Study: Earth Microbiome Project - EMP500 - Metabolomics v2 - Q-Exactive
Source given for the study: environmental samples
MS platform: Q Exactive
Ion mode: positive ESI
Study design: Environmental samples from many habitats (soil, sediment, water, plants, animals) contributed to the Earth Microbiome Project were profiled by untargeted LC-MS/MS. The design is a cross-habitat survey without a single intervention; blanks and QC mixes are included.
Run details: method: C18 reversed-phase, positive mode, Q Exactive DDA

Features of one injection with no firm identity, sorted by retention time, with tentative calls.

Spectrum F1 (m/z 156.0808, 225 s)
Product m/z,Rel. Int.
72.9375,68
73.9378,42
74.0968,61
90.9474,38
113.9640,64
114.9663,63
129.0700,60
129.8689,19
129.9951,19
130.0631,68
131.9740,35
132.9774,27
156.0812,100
The ion is C11H10N+. A better scan would help confirm this.

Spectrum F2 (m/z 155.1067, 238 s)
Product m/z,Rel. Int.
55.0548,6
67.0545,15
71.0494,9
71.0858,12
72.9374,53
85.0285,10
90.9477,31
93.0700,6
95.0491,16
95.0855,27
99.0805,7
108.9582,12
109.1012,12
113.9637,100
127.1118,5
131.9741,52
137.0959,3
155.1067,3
C9H15O2+; most likely C9H14O2 as [M+H]+. No structure assigned. Some main peaks are unassigned, so the spectrum may be mixed.

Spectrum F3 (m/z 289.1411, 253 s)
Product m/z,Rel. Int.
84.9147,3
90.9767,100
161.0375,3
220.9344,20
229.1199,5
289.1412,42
Tentative composition C15H22NaO4+. A better scan would help confirm this. Some main peaks are unassigned, so the spectrum may be mixed.

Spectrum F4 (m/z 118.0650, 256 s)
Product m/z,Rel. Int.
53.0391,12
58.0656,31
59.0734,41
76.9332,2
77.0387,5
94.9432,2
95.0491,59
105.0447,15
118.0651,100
The ion is C8H8N+.

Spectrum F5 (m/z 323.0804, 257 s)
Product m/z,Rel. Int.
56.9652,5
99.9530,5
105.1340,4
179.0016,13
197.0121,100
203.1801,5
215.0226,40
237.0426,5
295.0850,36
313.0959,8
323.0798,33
Reads as metal adduct ion. Confidence 0.71.

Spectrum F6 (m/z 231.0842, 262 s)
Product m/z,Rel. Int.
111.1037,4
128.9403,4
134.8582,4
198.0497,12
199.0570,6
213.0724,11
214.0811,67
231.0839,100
C14H15OS+; most likely C14H14OS as [M+H]+. No structure assigned. Confidence 0.87.
Peak formulas, by exact mass: 198.0497 C13H10S+• | 199.0570 C13H11S+ (CH4O lost) | 213.0724 C14H13S+ (H2O lost) | 214.0811 C14H14S+• | 231.0839 precursor

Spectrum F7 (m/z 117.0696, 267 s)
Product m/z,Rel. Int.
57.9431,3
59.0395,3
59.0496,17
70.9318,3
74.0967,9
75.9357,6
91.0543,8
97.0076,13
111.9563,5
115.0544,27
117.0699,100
The ion is C9H9+. A better scan would help confirm this.

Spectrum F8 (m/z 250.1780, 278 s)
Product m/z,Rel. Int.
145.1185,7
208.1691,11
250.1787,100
C13H25NNaO2+; most likely C13H25NO2 as [M+Na]+. No structure assigned. Another ion of the same compound would help confirm this. Confidence 0.80.
Peak formulas, by exact mass: 208.1691 C13H22NO+ (H3NaO lost) | 250.1787 precursor
